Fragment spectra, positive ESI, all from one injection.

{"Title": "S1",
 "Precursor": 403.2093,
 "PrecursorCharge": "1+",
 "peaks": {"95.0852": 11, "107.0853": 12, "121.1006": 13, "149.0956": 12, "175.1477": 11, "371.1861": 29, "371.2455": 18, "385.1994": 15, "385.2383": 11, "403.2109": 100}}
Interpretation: Small ions: 149.0956 C10H13O+, 121.1006 C9H13+, 107.0853 C8H11+, 95.0852 C7H11+. Formula: undetermined. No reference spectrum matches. Elutes at 537 s.

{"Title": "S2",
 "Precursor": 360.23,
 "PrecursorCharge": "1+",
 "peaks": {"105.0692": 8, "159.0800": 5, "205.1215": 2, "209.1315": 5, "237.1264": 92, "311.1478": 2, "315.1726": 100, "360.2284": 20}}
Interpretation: Small ions: 105.0692 C8H9+. Formula: undetermined. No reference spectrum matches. Elutes at 540 s.

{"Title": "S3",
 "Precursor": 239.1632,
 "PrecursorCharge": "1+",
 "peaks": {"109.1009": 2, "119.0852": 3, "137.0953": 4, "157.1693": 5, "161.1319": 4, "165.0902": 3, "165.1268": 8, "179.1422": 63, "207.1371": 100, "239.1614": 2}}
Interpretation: Small ions: 165.1268 C11H17O+, 157.1693 C9H21N2+. Formula: undetermined. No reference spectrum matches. Elutes at 575 s.

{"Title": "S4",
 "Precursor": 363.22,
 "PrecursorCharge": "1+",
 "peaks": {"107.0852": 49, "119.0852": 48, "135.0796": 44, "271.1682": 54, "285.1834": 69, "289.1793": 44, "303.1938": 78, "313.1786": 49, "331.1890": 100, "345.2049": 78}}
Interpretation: Small ions: 135.0796 C9H11O+, 119.0852 C9H11+, 107.0852 C8H11+. Formula: undetermined. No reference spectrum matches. Elutes at 568 s.

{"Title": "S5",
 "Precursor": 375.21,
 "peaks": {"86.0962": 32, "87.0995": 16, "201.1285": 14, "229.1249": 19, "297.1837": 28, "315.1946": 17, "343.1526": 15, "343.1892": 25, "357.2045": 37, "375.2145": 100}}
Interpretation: Small ions: 86.0962 C5H12N+. Often a marker: 86.0962 (leucine or isoleucine immonium); isomers are possible. Formula: undetermined. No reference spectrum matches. Elutes at 550 s.

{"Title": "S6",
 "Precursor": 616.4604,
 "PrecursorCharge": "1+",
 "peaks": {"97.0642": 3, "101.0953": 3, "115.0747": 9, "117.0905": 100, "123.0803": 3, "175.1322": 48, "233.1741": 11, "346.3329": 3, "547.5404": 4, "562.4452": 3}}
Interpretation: Small ions: 117.0905 C6H13O2+, 115.0747 C6H11O2+. Formula: undetermined. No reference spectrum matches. Elutes at 539 s.

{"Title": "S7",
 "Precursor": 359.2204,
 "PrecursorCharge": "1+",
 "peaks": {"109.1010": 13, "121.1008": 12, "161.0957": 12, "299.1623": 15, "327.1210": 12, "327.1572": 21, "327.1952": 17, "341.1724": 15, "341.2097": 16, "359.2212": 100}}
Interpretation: Small ions: 121.1008 C9H13+, 109.1010 C8H13+. Formula: undetermined. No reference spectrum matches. Elutes at 570 s.

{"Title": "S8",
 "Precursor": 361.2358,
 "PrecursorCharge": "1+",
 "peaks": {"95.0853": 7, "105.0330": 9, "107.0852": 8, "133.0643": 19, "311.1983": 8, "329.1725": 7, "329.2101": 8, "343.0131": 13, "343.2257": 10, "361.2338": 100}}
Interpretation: Small ions: 107.0852 C8H11+, 95.0853 C7H11+. Formula: undetermined. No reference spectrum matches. Elutes at 601 s.

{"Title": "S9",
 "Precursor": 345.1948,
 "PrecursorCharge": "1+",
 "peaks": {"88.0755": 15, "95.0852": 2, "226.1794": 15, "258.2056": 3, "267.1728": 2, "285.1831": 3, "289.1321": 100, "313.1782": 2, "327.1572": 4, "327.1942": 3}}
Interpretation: Small ions: 88.0755 C4H10NO+. Formula: undetermined. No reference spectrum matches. Elutes at 543 s.

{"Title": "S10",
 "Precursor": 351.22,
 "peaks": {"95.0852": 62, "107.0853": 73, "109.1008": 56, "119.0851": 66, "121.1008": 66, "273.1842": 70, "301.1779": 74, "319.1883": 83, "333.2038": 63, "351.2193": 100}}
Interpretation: Small ions: 121.1008 C9H13+, 119.0851 C9H11+, 109.1008 C8H13+, 107.0853 C8H11+, 95.0852 C7H11+. Formula: undetermined. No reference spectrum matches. Elutes at 603 s.

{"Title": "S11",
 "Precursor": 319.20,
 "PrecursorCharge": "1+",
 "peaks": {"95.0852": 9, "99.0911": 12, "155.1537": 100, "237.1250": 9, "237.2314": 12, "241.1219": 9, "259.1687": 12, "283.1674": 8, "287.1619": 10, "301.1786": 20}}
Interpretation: Small ions: 155.1537 C9H19N2+, 99.0911 C5H11N2+, 95.0852 C7H11+. Formula: undetermined. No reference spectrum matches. Elutes at 565 s.

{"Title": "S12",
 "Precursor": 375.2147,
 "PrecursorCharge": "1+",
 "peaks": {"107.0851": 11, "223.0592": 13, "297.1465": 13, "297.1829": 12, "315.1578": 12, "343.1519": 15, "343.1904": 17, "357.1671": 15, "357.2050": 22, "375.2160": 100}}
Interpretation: Small ions: 107.0851 C8H11+. Formula: undetermined. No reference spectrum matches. Elutes at 525 s.

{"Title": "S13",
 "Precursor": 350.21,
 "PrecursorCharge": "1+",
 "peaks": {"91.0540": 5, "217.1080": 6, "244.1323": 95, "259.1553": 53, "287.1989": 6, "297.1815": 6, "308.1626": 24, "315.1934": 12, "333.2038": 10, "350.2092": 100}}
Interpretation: Small ions: 91.0540 C7H7+. Formula: undetermined. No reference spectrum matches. Elutes at 568 s.

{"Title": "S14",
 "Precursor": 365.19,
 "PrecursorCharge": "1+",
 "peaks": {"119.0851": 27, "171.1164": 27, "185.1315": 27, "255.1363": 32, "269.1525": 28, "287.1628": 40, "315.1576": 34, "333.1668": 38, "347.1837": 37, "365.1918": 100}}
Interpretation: Reads as calcium adduct ion (CaC15H35NO4S+). (p = 0.52). Elutes at 524 s.

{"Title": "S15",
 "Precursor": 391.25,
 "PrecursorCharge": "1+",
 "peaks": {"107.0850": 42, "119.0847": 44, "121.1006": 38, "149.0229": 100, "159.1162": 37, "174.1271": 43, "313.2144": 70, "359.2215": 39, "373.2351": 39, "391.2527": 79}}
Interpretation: Small ions: 174.1271 C12H16N+, 159.1162 C12H15+, 121.1006 C9H13+, 119.0847 C9H11+, 107.0850 C8H11+. Formula: undetermined. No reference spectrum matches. Elutes at 599 s.

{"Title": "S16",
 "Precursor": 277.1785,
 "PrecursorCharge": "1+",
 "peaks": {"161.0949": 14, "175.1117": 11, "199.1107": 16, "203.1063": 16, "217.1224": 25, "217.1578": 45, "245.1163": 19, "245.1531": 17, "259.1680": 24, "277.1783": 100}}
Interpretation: Formula: undetermined. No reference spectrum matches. Elutes at 570 s.

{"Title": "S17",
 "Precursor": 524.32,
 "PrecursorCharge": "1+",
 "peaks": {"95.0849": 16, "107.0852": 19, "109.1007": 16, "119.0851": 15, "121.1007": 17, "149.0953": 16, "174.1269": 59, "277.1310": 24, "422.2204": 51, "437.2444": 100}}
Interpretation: Small ions: 174.1269 C12H16N+, 149.0953 C10H13O+, 121.1007 C9H13+, 119.0851 C9H11+, 109.1007 C8H13+, 107.0852 C8H11+, 95.0849 C7H11+. Formula: undetermined. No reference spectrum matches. Elutes at 586 s.

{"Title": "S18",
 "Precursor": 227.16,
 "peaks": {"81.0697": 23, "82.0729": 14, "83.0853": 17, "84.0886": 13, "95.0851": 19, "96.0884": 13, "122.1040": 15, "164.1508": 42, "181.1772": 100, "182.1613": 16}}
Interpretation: Formula: undetermined. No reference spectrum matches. Elutes at 545 s.

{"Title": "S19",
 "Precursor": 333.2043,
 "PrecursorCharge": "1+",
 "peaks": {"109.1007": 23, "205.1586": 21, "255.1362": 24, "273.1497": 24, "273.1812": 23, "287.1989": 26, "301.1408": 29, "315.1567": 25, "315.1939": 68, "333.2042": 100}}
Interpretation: Small ions: 109.1007 C8H13+. Formula: undetermined. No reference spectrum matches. Elutes at 523 s.

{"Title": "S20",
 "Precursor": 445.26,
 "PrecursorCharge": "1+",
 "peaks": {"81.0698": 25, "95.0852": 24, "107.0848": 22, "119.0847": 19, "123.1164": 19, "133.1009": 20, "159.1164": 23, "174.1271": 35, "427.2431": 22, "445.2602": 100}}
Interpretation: Small ions: 174.1271 C12H16N+, 159.1164 C12H15+, 133.1009 C10H13+, 123.1164 C9H15+, 119.0847 C9H11+, 107.0848 C8H11+, 95.0852 C7H11+, 81.0698 C6H9+. Formula: undetermined. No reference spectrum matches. Elutes at 596 s.

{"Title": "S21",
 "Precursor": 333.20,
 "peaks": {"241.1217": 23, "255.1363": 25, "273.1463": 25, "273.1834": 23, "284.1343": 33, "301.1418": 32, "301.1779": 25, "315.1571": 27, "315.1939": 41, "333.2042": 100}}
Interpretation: Formula: undetermined. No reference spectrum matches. Elutes at 534 s.

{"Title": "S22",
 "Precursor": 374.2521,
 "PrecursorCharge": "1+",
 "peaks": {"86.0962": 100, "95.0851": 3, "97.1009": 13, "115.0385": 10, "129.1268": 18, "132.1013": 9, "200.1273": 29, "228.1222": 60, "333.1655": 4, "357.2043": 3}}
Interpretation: Small ions: 132.1013 C6H14NO2+, 129.1268 C8H17O+, 115.0385 C5H7O3+, 97.1009 C7H13+, 86.0962 C5H12N+. Often a marker: 86.0962 (leucine or isoleucine immonium); isomers are possible. Formula: undetermined. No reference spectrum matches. Elutes at 549 s.

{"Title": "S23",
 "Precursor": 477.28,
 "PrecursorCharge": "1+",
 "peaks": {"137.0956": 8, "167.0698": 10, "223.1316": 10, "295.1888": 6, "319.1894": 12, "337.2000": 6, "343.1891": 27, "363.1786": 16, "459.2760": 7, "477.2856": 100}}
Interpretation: Small ions: 167.0698 C9H11O3+, 137.0956 C9H13O+. Formula: undetermined. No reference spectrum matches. Elutes at 566 s.

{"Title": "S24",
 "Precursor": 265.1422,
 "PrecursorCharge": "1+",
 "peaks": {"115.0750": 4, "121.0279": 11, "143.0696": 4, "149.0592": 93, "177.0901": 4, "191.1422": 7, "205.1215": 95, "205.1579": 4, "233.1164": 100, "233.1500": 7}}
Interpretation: Formula: undetermined. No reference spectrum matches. Elutes at 578 s.

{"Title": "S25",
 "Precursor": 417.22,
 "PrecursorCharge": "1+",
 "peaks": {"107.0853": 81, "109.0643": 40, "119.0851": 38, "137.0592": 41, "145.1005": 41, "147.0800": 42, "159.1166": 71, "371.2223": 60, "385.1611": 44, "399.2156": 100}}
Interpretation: Small ions: 159.1166 C12H15+, 145.1005 C11H13+, 137.0592 C8H9O2+, 119.0851 C9H11+, 109.0643 C7H9O+, 107.0853 C8H11+. Formula: undetermined. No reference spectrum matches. Elutes at 524 s.

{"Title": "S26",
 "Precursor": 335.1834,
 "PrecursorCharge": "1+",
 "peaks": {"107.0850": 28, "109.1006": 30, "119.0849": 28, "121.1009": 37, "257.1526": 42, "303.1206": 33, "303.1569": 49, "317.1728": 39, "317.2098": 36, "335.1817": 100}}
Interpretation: Small ions: 121.1009 C9H13+, 119.0849 C9H11+, 109.1006 C8H13+, 107.0850 C8H11+. Formula: undetermined. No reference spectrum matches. Elutes at 547 s.

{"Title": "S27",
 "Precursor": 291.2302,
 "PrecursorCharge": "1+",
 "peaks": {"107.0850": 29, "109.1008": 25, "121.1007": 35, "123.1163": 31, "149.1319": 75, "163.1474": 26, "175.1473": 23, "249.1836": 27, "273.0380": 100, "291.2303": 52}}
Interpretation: Small ions: 163.1474 C12H19+, 149.1319 C11H17+, 123.1163 C9H15+, 121.1007 C9H13+, 109.1008 C8H13+, 107.0850 C8H11+. Formula: undetermined. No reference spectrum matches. Elutes at 590 s.

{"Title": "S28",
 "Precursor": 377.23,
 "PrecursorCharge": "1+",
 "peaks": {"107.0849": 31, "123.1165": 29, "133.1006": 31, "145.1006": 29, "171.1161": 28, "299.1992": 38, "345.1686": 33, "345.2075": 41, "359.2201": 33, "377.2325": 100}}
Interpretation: Small ions: 171.1161 C13H15+, 145.1006 C11H13+, 133.1006 C10H13+, 123.1165 C9H15+, 107.0849 C8H11+. Formula: undetermined. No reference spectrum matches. Elutes at 587 s.

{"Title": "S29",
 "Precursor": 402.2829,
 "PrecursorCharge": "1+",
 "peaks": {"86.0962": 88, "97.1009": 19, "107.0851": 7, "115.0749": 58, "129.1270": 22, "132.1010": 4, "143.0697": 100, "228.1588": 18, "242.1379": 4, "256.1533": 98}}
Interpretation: Small ions: 143.0697 C7H11O3+, 129.1270 C8H17O+, 115.0749 C6H11O2+, 107.0851 C8H11+, 97.1009 C7H13+, 86.0962 C5H12N+. Often a marker: 86.0962 (leucine or isoleucine immonium); isomers are possible. Formula: undetermined. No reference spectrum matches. Elutes at 610 s.

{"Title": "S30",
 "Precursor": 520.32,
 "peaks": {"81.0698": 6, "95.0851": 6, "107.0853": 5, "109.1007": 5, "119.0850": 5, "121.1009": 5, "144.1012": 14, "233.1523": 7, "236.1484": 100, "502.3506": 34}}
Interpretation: Small ions: 144.1012 C7H14NO2+, 109.1007 C8H13+, 107.0853 C8H11+, 95.0851 C7H11+, 81.0698 C6H9+. Formula: undetermined. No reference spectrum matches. Elutes at 602 s.

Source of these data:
Source given for the study: environmental samples
Acquired on: Q Exactive
Preparation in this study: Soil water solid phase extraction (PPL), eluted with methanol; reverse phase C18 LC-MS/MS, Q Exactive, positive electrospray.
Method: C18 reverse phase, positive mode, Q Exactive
Extract: solid phase extraction (PPL), methanol
Material: soil dissolved organic matter
Data set: Soil DOM
